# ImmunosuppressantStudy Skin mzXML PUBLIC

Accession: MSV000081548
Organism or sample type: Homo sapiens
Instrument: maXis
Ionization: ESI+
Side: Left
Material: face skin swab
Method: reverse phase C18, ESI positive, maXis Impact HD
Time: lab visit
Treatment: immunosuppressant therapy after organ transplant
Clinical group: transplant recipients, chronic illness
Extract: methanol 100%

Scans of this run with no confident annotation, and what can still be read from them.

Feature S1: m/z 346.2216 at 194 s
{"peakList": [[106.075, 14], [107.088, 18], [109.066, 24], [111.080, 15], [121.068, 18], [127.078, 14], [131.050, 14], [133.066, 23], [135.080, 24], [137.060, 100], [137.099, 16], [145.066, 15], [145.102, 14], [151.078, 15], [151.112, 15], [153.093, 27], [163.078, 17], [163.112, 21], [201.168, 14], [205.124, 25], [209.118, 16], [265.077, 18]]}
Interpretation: By mass alone: 163.112 C11H15O+, 151.112 C10H15O+, 145.102 C11H13+, 109.066 C7H9O+.

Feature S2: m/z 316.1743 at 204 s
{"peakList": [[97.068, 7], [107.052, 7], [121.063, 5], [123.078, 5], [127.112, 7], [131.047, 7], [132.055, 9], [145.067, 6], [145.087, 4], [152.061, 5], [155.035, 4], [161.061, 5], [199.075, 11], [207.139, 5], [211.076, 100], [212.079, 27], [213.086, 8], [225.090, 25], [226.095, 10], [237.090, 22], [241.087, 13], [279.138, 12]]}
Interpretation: Best ion formula, uncertain: C15H26NO6+. The call may need more than this one scan. Much of the strong signal is not assigned to this ion.

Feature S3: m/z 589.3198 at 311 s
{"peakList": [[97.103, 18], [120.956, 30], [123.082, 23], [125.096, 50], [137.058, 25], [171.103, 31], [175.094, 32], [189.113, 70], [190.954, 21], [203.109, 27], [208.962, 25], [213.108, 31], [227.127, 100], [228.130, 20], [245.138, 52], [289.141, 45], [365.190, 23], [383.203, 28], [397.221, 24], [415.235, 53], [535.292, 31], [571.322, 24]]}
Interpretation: No confident match or formula.
